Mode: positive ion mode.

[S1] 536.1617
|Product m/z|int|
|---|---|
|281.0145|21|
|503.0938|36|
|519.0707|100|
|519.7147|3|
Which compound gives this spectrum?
Likely siloxane background ion. This scan alone may not settle the call. (p = 0.93). RT 2458 s.

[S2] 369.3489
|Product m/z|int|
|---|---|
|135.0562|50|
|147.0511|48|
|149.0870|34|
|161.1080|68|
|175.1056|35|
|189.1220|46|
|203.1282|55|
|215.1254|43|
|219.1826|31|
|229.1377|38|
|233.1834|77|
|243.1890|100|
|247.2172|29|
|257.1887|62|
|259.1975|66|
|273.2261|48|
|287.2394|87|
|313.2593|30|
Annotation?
Ion formula C27H45+; adduct and structure open. This scan alone may not settle the call. Some main peaks are unassigned, so the spectrum may be mixed. RT 2463 s.

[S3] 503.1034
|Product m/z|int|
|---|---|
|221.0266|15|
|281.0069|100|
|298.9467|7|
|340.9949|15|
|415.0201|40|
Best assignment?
Likely siloxane background ion. This scan alone may not settle the call. (p = 0.93). RT 2479 s.

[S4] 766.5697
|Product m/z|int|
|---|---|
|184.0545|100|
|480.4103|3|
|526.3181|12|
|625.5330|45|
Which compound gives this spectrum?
Best ion formula, uncertain: C44H81NO7P+. This scan alone may not settle the call. Some main peaks are unassigned, so the spectrum may be mixed. RT 2487 s.

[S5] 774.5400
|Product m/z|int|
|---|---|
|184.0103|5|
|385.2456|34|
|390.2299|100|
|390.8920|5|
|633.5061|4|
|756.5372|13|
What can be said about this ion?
Best ion formula, uncertain: C45H77NO7P+. This scan alone may not settle the call. (p = 0.76). RT 2488 s.
Fragment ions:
- 385.2456: C21H38O4P+
- 756.5372: C45H75NO6P+ loss of H2O

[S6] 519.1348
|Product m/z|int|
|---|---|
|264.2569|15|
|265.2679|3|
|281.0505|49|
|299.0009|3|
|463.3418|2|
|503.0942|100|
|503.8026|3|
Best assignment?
Likely siloxane background ion. This scan alone may not settle the call. (p = 0.93). RT 2490 s.

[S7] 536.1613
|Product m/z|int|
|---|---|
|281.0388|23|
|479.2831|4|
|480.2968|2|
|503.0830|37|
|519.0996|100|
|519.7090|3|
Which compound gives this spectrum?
Likely siloxane background ion. This scan alone may not settle the call. (p = 0.93). RT 2519 s.

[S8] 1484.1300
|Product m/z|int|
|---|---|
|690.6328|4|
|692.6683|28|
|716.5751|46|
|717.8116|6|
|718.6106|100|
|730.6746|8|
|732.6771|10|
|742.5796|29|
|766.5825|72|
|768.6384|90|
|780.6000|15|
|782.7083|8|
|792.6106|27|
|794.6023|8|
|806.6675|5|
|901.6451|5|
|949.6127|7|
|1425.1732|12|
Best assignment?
Best ion formula, uncertain: C84H161N2O14P2+. Another ion of the same compound would help confirm this. Some main peaks are unassigned, so the spectrum may be mixed. RT 2521 s.

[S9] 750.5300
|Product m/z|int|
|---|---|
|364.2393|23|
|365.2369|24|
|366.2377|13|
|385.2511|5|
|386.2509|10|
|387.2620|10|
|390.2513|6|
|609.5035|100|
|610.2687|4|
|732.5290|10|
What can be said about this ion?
Best ion formula, uncertain: C43H77NO7P+. This scan alone may not settle the call. RT 2530 s.

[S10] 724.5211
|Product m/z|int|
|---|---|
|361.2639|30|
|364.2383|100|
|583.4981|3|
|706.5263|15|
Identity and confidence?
Best ion formula, uncertain: C41H75NO7P+. This scan alone may not settle the call. (p = 0.76). RT 2533 s.

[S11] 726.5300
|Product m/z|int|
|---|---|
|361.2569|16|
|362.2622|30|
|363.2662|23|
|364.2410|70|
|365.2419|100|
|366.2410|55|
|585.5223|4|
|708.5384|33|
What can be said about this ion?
Best ion formula, uncertain: C41H75NO7P+. The selected precursor is its M+2 isotope peak. (p = 0.64). RT 2565 s.

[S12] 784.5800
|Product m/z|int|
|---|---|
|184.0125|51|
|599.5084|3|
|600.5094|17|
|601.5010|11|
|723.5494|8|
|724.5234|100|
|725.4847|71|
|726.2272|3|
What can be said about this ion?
Ion C44H83NO8P+, likely [M+H]+ of C44H82NO8P; structure open. This scan alone may not settle the call. (p = 0.71). RT 2577 s.
Fragment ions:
- 724.5234: C41H75NO7P+ loss of C3H8O

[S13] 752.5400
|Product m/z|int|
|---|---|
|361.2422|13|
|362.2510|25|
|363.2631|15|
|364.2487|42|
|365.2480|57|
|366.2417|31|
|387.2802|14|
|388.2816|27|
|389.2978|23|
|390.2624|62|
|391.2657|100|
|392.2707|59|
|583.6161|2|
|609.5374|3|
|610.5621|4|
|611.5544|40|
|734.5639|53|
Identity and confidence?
Candidate ion formulas, none certain: C39H79NO10P+ (89% of fragment height). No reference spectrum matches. RT 2578 s.

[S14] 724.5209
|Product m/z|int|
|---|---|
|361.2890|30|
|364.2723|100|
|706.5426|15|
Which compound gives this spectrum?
Best ion formula, uncertain: C41H75NO7P+. (p = 0.73). RT 2594 s.

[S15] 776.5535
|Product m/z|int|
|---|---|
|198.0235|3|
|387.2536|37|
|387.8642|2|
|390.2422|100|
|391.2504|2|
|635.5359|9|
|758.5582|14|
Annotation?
Ion C45H79NO7P+, likely [M+H]+ of C45H78NO7P; structure open. This scan alone may not settle the call. (p = 0.88). RT 2600 s.
Fragment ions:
- 387.2536: C24H35O4+

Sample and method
Sample origin: Homo sapiens
Mass spectrometer: LTQ Orbitrap Velos
Preparation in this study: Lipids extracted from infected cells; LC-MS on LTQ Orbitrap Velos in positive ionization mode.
Sample metadata: time: 72 h post-infection; strain: 2B4; treatment: icSARS-CoV delta ORF6 mutant infection; material: cells; dose: MOI 5; method: lipidomics, positive ionization, LTQ Orbitrap Velos
Project: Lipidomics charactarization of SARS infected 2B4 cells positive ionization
Keywords: proteomics
